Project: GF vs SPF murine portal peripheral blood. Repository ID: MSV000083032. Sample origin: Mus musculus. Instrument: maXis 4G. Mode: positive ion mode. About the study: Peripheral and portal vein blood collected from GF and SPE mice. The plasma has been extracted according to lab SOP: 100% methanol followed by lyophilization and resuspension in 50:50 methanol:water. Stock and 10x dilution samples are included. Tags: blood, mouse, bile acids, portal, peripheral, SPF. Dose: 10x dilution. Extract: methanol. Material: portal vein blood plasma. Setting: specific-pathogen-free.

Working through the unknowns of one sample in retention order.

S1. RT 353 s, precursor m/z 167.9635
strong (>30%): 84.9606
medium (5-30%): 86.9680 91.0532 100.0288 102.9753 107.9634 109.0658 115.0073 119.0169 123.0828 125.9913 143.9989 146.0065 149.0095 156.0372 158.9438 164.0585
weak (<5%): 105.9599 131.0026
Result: Likely calcium adduct ion: CaC4H3N3Cl+. Confidence 0.58.

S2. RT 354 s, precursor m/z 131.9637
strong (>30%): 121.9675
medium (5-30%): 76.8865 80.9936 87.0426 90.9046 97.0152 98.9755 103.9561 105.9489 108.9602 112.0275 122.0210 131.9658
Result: Reads as inorganic or metal-containing ion. Confidence 0.80.

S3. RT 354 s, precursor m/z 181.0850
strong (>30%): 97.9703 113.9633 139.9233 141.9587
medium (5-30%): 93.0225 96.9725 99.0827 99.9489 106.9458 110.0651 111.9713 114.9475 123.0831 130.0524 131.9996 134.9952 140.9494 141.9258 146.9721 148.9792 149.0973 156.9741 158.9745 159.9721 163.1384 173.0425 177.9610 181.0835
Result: Tentative composition C10H13O3+. A better scan would help confirm this. Much of the strong signal is not assigned to this ion.

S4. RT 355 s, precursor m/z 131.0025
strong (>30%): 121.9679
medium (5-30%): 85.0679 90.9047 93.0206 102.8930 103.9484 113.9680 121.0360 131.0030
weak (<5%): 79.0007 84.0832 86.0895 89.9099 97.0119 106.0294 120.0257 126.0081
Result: Reads as inorganic or metal-containing ion. Confidence 0.80.

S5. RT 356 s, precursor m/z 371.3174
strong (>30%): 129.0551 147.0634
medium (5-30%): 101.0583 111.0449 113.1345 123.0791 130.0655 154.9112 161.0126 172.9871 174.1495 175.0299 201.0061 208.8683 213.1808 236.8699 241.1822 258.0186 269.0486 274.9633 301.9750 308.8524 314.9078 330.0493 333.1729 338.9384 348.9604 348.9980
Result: Tentative composition C22H43O4+. A better scan would help confirm this. Much of the strong signal is not assigned to this ion.

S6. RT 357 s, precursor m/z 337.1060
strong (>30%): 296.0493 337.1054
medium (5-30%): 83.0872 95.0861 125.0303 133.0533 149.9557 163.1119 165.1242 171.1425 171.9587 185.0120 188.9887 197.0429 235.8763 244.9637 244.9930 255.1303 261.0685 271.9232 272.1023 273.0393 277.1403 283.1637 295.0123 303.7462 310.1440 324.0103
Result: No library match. Formula: undetermined.

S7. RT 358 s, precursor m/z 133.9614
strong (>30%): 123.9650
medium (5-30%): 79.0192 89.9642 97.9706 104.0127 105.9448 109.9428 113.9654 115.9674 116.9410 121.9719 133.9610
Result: Reads as inorganic or metal-containing ion. Confidence 0.65.

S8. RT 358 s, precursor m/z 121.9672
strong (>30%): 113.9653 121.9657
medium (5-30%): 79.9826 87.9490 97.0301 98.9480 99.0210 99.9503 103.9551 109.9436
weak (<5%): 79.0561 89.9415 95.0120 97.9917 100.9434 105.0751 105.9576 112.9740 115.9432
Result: Reads as inorganic or metal-containing ion. Confidence 0.65.

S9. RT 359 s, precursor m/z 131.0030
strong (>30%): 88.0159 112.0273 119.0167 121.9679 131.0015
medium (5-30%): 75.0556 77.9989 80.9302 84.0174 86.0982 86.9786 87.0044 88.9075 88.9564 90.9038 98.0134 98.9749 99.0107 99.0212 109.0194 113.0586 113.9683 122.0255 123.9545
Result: Reads as inorganic or metal-containing ion. A better scan would help confirm this. Confidence 0.75.

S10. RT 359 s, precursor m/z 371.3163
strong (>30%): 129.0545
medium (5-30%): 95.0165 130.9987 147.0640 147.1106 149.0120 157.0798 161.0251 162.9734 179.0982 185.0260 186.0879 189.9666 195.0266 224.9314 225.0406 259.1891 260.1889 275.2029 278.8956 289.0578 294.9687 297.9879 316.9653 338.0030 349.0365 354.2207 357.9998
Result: Tentative composition C22H43O4+. Much of the strong signal is not assigned to this ion.

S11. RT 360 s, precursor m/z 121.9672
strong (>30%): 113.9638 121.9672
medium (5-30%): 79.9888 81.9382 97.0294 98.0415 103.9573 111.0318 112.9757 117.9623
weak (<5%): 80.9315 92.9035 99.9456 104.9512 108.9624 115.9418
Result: Reads as inorganic or metal-containing ion. Confidence 0.65.

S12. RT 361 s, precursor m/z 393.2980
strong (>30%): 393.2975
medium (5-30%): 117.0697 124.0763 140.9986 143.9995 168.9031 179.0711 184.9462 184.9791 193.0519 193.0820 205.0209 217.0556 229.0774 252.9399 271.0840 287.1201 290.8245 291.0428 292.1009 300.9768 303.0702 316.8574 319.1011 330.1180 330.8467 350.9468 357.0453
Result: Ion formula C22H42NaO4+; adduct and structure open. This ion alone may not settle the call.

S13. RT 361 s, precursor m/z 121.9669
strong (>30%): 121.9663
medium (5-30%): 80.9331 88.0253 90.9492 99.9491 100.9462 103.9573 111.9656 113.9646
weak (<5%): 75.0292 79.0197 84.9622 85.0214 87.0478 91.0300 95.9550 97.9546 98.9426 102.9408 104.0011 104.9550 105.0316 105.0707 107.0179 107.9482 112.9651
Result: Reads as inorganic or metal-containing ion. Confidence 0.65.

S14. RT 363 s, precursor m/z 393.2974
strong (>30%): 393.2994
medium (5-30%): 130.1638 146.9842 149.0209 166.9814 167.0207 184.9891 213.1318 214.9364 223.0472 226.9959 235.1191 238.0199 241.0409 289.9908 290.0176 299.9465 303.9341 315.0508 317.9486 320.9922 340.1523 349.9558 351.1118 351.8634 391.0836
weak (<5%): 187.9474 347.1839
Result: Tentative composition C22H42NaO4+. This ion alone may not settle the call.

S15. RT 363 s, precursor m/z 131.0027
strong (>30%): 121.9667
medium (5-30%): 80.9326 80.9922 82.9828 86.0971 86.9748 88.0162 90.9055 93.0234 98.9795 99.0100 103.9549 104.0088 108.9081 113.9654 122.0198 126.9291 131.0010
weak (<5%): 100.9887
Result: Reads as inorganic or metal-containing ion. A better scan would help confirm this. Confidence 0.78.

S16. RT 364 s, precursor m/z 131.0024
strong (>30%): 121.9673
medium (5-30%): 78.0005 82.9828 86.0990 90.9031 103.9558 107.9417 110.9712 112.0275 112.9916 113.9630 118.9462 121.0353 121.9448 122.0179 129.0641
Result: Reads as inorganic or metal-containing ion. Confidence 0.80.

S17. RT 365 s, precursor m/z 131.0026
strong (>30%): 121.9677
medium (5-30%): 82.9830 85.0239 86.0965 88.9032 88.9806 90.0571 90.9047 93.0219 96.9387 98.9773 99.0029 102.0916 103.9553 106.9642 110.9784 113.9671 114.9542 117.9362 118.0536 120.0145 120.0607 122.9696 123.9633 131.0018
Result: Reads as inorganic or metal-containing ion. Confidence 0.65.

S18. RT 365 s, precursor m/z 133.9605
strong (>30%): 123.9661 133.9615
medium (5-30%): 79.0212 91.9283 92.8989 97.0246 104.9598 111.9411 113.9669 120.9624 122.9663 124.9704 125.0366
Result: Reads as inorganic or metal-containing ion. Confidence 0.65.

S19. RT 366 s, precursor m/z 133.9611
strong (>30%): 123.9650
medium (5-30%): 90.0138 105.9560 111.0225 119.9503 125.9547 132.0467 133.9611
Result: Reads as inorganic or metal-containing ion. Confidence 0.65.
